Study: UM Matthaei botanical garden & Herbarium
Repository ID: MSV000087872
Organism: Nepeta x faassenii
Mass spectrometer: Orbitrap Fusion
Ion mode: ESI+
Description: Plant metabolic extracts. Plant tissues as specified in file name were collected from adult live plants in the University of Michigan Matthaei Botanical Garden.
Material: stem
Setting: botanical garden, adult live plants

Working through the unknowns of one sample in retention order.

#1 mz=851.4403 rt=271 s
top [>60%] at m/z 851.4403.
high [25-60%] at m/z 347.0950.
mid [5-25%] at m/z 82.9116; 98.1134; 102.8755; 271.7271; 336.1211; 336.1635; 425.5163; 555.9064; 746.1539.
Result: Best ion formula, uncertain: C42H68NaO16+.

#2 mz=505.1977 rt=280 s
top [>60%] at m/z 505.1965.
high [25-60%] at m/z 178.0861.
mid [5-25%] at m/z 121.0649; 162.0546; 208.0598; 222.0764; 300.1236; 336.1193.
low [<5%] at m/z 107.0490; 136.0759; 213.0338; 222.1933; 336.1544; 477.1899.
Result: Best ion formula, uncertain: C26H31O10+. The selected precursor is its M+2 isotope peak.

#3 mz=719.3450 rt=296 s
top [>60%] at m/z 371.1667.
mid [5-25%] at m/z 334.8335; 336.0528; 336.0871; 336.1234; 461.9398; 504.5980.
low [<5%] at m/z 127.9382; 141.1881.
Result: Best ion formula, uncertain: C32H56NaO16+. Estimated probability 0.52.
Annotated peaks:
371.1667 = C16H28NaO8+

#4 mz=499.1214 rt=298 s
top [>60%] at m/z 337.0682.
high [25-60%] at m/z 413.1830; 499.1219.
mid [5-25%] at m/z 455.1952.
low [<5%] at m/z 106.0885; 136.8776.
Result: Ion C23H24NaO11+, likely [M+Na]+ of C23H24O11; structure open. Estimated probability 0.73.
Candidates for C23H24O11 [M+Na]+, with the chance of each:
linaroside, COc1ccc(-c2cc(=O)c3c(O)c(OC)c(OC4OC(CO)C(O)C(O)C4O)cc3o2)cc1 (0.15)
7,4'-dimethoxy-6-hydroxyl-auraone-4-O-beta-glucopyranoside, COc1ccc(C=C2Oc3c(OC)c(O)cc(OC4OC(CO)C(O)C(O)C4O)c3C2=O)cc1 (0.04)
COc1cc(-c2coc3cc(OC4OC(CO)C(O)C(O)C4O)ccc3c2=O)cc(O)c1OC (0.04)
other (0.77)
Annotated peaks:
499.1219 = precursor
337.0682 = C17H14NaO6+ loss of C6H10O5

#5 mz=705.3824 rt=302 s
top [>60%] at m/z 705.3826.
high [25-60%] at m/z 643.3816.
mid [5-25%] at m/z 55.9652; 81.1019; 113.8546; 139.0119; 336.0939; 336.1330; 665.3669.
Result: Tentatively 3-O-beta-D-Glucopyranosylplatycodigenin, CC1(C)CCC2(C(=O)O)C(O)CC3(C)C(=CCC4C5(C)CC(O)C(OC6OC(CO)C(O)C(O)C6O)C(CO)(CO)C5CCC43C)C2C1 or a related isomer (C36H58O12, [M+Na]+). Estimated probability 0.57.
Candidates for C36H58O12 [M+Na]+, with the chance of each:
3-O-beta-D-Glucopyranosylplatycodigenin, CC1(C)CCC2(C(=O)O)C(O)CC3(C)C(=CCC4C5(C)CC(O)C(OC6OC(CO)C(O)C(O)C6O)C(CO)(CO)C5CCC43C)C2C1 (0.27)
other (0.73)
Annotated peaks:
705.3826 = precursor
643.3816 = C35H56NaO9+ loss of CH2O3

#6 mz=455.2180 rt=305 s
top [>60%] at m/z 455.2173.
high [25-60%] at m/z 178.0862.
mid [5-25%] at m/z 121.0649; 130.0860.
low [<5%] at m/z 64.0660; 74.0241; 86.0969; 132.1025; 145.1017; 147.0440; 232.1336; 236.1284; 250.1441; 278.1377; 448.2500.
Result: Best ion formula, uncertain: C25H31N2O6+. Estimated probability 0.80.
Annotated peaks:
455.2173 = precursor
250.1441 = C14H20NO3+
236.1284 = C13H18NO3+
232.1336 = C14H18NO2+
178.0862 = C10H12NO2+
147.0440 = C9H7O2+
130.0860 = C6H12NO2+
121.0649 = C8H9O+
86.0969 = C5H12N+
74.0241 = C2H4NO2+

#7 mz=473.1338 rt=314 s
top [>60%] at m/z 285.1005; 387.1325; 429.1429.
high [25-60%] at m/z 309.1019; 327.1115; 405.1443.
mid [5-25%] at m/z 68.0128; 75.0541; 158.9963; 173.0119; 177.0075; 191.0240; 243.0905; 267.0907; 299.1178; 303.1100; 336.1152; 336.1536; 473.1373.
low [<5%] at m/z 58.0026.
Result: Losses from the precursor: CO2 to 429.1429, C3H2O3 to 387.1325. Small ions: 68.0128 C3H2NO+. Formula: undetermined. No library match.

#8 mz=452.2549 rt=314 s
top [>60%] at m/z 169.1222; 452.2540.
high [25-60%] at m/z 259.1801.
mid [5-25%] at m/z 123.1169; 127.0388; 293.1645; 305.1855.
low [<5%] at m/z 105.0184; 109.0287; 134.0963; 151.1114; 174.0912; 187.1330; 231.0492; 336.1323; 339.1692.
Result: Ion formula C26H34N3O4+; adduct and structure open. Class: Carboxylic acids and derivatives. This scan alone may not settle the call. Estimated probability 0.91.
Annotated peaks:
452.2540 = precursor
305.1855 = C17H25N2O3+ loss of C9H9NO
293.1645 = C19H21N2O+ loss of C7H13NO3
259.1801 = C16H23N2O+ loss of C10H11NO3
174.0912 = C11H12NO+
169.1222 = C10H17O2+
127.0388 = C6H7O3+
123.1169 = C9H15+

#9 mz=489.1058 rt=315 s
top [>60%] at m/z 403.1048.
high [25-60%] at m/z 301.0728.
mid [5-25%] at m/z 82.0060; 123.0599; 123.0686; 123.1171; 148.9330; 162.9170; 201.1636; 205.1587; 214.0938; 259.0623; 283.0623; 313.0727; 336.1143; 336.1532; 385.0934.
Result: Losses from the precursor: C3H2O3 to 403.1048, C6H8O6 to 313.0727. Small ions: 123.1171 C9H15+. Formula: undetermined. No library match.

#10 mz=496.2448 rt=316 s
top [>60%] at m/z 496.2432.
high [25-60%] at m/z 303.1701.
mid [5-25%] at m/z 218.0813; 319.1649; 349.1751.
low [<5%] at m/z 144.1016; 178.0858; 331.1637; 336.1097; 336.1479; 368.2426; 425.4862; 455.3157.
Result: Best ion formula, uncertain: C27H34N3O6+. Estimated probability 0.76.
Annotated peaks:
496.2432 = precursor
349.1751 = C18H25N2O5+ loss of C9H9NO
319.1649 = C17H23N2O4+ loss of C10H11NO2
303.1701 = C17H23N2O3+ loss of C10H11NO3
218.0813 = C12H12NO3+
178.0858 = C10H12NO2+
144.1016 = C7H14NO2+

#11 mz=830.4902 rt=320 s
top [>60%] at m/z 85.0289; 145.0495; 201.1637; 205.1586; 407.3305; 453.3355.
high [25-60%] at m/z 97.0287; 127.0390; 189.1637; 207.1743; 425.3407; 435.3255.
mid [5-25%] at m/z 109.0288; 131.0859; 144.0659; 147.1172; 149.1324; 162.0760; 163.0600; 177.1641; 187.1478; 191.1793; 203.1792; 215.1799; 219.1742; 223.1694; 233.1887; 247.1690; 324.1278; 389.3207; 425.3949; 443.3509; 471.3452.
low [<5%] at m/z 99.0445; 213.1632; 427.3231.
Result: Tentatively CC1(C)CCC2(C(=O)OC3OC(CO)C(O)C(O)C3OC3OC(CO)C(O)C(O)C3O)CCC3(C)C(=CCC4C5(C)CC(O)C(O)C(C)(C)C5CCC43C)C2C1O or a related isomer (C42H68O15, [M+NH4]+). Class: Prenol lipids. Estimated probability 0.52.
Candidates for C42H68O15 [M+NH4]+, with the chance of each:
CC1(C)CCC2(C(=O)OC3OC(CO)C(O)C(O)C3OC3OC(CO)C(O)C(O)C3O)CCC3(C)C(=CCC4C5(C)CC(O)C(O)C(C)(C)C5CCC43C)C2C1O (0.33)
CC1(C)CCC2(C(=O)OC3OC(COC4OC(CO)C(O)C(O)C4O)C(O)C(O)C3O)CCC3(C)C(=CCC4C5(C)CC(O)C(O)C(C)(C)C5CCC43C)C2C1O (0.03)
other (0.64)
Annotated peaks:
471.3452 = C30H47O4+
453.3355 = C30H45O3+
443.3509 = C29H47O3+
435.3255 = C30H43O2+
425.3407 = C29H45O2+
407.3305 = C29H43O+
389.3207 = C29H41+
324.1278 = C12H22NO9+
247.1690 = C16H23O2+
223.1694 = C14H23O2+
219.1742 = C15H23O+
215.1799 = C16H23+
213.1632 = C16H21+
207.1743 = C14H23O+
205.1586 = C14H21O+
203.1792 = C15H23+
201.1637 = C15H21+
191.1793 = C14H23+
189.1637 = C14H21+
187.1478 = C14H19+
177.1641 = C13H21+
163.0600 = C6H11O5+
162.0760 = C6H12NO4+
149.1324 = C11H17+
147.1172 = C11H15+
145.0495 = C6H9O4+
131.0859 = C10H11+
127.0390 = C6H7O3+
109.0288 = C6H5O2+
99.0445 = C5H7O2+
97.0287 = C5H5O2+
85.0289 = C4H5O2+

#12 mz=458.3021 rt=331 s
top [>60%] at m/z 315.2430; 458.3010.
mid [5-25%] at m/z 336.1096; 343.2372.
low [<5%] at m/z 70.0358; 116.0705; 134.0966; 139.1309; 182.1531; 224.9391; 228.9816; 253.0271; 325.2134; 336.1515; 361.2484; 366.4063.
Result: Formula candidates: C26H40N3O4+ 0.17. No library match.

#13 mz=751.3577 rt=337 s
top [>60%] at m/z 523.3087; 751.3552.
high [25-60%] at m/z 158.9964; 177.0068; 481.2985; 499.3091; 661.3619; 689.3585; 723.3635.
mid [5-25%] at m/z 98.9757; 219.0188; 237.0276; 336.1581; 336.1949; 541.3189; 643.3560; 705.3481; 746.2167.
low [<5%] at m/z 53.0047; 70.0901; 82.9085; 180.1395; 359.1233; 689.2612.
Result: Losses from the precursor: CO to 723.3635. Formula candidates: C37H56N2O12P+ 0.08. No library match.

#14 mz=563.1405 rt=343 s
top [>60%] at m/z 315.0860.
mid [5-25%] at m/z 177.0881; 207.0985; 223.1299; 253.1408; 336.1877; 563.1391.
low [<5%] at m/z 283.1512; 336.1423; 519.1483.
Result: Ion C26H27O14+, likely [M+H]+ of C26H26O14; structure open. Estimated probability 0.78.
Annotated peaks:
563.1391 = precursor
315.0860 = C17H15O6+

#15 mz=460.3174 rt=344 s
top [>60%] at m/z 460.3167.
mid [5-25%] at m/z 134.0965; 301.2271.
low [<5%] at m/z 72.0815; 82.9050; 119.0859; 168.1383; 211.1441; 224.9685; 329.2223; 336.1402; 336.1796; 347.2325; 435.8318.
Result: Formula candidates: C26H42N3O4+ 0.65. Top candidate: [M+H]+ of C26H41N3O4. Assuming C26H42N3O4+: peaks explained: 347.2325 C20H31N2O3+, 329.2223 C20H29N2O2+, 301.2271 C19H29N2O+, 168.1383 C10H18NO+, 134.0965 C9H12N+. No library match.

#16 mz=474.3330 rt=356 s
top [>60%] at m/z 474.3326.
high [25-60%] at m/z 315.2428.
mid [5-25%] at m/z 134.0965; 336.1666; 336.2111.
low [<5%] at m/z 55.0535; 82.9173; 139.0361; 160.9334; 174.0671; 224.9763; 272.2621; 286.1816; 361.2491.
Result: Best ion formula, uncertain: C27H44N3O4+. Estimated probability 0.59.
Annotated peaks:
474.3326 = precursor
361.2491 = C21H33N2O3+ loss of C6H11NO
315.2428 = C20H31N2O+ loss of C7H13NO3
286.1816 = C18H24NO2+ loss of C9H20N2O2
174.0671 = C9H8N3O+
134.0965 = C9H12N+
55.0535 = C4H7+
